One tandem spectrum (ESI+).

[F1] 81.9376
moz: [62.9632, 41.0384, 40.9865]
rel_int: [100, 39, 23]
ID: Reads as inorganic or metal-containing ion.

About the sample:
Source: Homo sapiens
Instrument: 6545 Q-TOF LC/MS
Study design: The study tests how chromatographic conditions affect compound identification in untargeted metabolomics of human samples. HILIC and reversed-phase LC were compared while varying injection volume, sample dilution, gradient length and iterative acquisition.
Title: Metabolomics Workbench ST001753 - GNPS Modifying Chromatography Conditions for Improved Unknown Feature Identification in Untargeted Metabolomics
